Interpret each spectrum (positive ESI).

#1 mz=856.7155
Strong, over 50% | 184.0363 [C4H11NO5P+]
Weak, up to 10% | 592.4870 / 598.4759 / 599.4734 / 796.6814 / 797.6716 / 838.8154
Annotation: A weak lead: PC O-42:2, C50H98NO7P, [M+H]+. This scan alone may not settle the call. Elutes at 24.8 min.

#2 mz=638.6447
Strong, over 50% | 620.6345 [C41H82NO2+]
Medium, 10 to 50% | 266.2846 [C18H36N+] / 283.2636 [C18H35O2+] / 284.2952 [C18H38NO+] / 311.2947 [C20H39O2+] / 354.3736 [C23H48NO+]
Weak, up to 10% | 302.3057 [C18H40NO2+] / 602.6246 [C41H80NO+]
Annotation: Probably Cer 41:0;O2, C41H83NO3, as [M+H]+. Elutes at 25.3 min.

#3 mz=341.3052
Strong, over 50% | 341.3055 [C21H41O3+ precursor]
Medium, 10 to 50% | 95.0853 [C7H11+] / 285.2792 [C18H37O2+]
Weak, up to 10% | 97.1010 [C7H13+] / 103.0753 [C5H11O2+] / 109.1012 [C8H13+] / 111.1168 [C8H15+] / 117.0910 [C6H13O2+] / 121.1020 / 123.1169 [C9H15+] / 125.0956 / 125.1328 [C9H17+] / 135.1166 [C10H15+] / 137.1329 [C10H17+] / 149.1323 [C11H17+] / 151.1488 [C11H19+] / 165.1641 [C12H21+] / 187.1693 [C11H23O2+] / 209.0773 / 249.2584 [C18H33+] / 267.2690 [C18H35O+] / 324.9849
Annotation: A weak lead: MG 18:0, C21H42O4, [M+H-H2O]+. Elutes at 25.2 min.

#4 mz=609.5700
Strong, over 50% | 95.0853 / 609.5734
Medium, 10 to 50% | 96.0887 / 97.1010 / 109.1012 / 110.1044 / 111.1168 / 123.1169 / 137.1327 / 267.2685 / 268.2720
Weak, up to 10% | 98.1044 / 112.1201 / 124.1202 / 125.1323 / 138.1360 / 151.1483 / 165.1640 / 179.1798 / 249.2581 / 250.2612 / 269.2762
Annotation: Ion formula probably C39H75O4+. The selected precursor is its M+2 isotope peak. Elutes at 25.2 min.

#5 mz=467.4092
Strong, over 50% | 467.4095 [C29H55O4+ precursor]
Medium, 10 to 50% | 95.0853 [C7H11+] / 109.1011 [C8H13+] / 123.1169 [C9H15+] / 183.1745 [C12H23O+] / 211.2058 [C14H27O+]
Weak, up to 10% | 97.1010 [C7H13+] / 111.1168 [C8H15+] / 137.1326 [C10H17+] / 151.1486 / 155.1430 [C10H19O+] / 165.1638 [C12H21+] / 193.1952 [C14H25+] / 239.2369 [C16H31O+]
Annotation: Ion formula probably C29H55O4+. Likely class: Glycerolipids. Elutes at 25.3 min.

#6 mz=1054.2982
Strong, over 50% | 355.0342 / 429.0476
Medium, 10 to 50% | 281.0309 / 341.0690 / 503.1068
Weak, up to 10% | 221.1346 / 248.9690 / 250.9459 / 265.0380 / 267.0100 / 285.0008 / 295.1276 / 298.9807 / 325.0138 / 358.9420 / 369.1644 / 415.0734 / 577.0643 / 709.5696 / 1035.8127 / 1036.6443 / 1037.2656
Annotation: Reads as siloxane background ion. This scan alone may not settle the call. Elutes at 25.2 min.

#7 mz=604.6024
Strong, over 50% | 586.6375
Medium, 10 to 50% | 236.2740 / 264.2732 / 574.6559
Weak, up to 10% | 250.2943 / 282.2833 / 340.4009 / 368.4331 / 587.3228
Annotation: Ion formula probably C40H78NO2+. Much of the strong signal is not assigned to this ion. Elutes at 24.7 min.

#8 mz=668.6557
Strong, over 50% | 282.2795 [C18H36NO+] / 300.2900 [C18H38NO2+] / 650.6452 [C42H84NO3+]
Medium, 10 to 50% | 264.2689 [C18H34N+] / 265.2528 [C18H33O+] / 283.2636 [C18H35O2+] / 311.2948 [C20H39O2+] / 318.3005 [C18H40NO3+] / 368.3892 [C24H50NO+] / 632.6353 [C42H82NO2+]
Weak, up to 10% | 95.0853 / 97.1010 / 109.1011 / 123.1171 / 252.2690 [C17H34N+] / 270.2799 / 310.3107
Annotation: Probably Cer 42:0;O3, C42H85NO4, as [M+H]+. Elutes at 24.9 min.

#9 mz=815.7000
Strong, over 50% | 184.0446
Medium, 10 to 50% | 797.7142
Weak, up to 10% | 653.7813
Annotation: Ion C47H96N2O6P+, likely [M+H]+ of C47H95N2O6P; structure open. This scan alone may not settle the call. Elutes at 24.7 min.

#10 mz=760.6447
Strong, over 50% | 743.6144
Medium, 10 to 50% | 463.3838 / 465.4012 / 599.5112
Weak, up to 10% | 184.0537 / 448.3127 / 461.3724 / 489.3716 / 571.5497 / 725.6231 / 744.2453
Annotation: Ion formula C47H86NO6+; adduct and structure open. This scan alone may not settle the call. Elutes at 25.0 min.

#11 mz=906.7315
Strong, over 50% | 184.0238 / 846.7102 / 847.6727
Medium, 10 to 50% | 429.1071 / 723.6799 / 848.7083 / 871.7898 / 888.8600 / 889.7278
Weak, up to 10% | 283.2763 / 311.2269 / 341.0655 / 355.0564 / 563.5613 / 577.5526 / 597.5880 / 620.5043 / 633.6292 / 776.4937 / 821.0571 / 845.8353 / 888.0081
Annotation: Ion formula probably C54H101NO7P+. This scan alone may not settle the call. Elutes at 24.9 min.

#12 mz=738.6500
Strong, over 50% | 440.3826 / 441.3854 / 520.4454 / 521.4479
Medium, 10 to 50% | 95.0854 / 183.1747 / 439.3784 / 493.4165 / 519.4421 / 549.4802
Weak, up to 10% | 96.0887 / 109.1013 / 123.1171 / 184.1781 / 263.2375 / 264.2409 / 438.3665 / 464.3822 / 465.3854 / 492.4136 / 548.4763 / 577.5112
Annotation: Low-mass fragments fit 109.1013 C8H13+, 95.0854 C7H11+. Elutes at 25.5 min.

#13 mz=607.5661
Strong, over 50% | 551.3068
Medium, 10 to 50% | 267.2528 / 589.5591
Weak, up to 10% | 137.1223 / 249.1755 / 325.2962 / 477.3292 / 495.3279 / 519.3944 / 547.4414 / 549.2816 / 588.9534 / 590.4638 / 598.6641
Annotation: Ion formula C39H75O4+; adduct and structure open. This scan alone may not settle the call. Elutes at 25.3 min.

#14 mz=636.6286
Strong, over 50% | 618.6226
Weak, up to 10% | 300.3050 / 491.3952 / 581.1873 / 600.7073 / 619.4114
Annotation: Ion formula C41H82NO3+; adduct and structure open. This scan alone may not settle the call. Elutes at 25.0 min.

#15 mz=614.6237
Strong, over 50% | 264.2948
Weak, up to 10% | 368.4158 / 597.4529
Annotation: Ion formula probably C42H80NO+. This ion alone may not settle the call. Much of the strong signal is not assigned to this ion. Elutes at 25.4 min.

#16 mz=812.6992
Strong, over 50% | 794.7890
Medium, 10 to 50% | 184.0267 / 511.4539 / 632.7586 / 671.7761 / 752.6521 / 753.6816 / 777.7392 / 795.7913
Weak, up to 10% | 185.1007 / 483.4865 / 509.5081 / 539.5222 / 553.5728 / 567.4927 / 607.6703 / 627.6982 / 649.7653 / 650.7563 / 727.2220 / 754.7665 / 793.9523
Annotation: Ion formula probably C48H94NO8+. This scan alone may not settle the call. Elutes at 24.7 min.

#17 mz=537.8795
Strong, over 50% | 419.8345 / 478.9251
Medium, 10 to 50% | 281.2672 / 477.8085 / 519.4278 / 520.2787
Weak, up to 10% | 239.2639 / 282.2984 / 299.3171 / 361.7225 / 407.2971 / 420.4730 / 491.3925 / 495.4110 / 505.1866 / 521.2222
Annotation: Reads as inorganic or metal-containing ion. This scan alone may not settle the call. Elutes at 25.1 min.

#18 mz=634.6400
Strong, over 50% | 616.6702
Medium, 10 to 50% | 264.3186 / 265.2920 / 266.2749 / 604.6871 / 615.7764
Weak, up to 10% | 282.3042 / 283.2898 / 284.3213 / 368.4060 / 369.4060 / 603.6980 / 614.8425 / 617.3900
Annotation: Ion formula probably C42H82NO2+. The selected precursor is its M+2 isotope peak. Elutes at 25.4 min.

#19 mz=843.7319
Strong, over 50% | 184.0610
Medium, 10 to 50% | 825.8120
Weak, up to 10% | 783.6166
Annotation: Ion formula C49H100N2O6P+; adduct and structure open. This scan alone may not settle the call. Elutes at 25.2 min.

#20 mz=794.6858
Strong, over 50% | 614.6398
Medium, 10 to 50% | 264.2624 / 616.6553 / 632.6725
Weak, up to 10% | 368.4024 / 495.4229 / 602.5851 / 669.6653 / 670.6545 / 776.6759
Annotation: Ion formula C48H92NO7+; adduct and structure open. This scan alone may not settle the call. Elutes at 24.7 min.

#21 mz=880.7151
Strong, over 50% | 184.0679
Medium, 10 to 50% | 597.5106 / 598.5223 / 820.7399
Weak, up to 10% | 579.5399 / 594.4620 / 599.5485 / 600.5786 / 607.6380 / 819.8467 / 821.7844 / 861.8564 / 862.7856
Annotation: Ion formula probably C52H99NO7P+. Elutes at 24.9 min.

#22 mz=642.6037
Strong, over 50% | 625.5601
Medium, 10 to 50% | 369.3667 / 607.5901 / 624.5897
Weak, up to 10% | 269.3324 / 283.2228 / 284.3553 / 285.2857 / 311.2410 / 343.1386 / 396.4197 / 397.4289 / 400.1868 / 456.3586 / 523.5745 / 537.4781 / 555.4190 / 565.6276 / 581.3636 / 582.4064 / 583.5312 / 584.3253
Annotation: Ion formula C39H80NO5+; adduct and structure open. Elutes at 25.1 min.

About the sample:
Acquired on: LTQ Velos ETD
Study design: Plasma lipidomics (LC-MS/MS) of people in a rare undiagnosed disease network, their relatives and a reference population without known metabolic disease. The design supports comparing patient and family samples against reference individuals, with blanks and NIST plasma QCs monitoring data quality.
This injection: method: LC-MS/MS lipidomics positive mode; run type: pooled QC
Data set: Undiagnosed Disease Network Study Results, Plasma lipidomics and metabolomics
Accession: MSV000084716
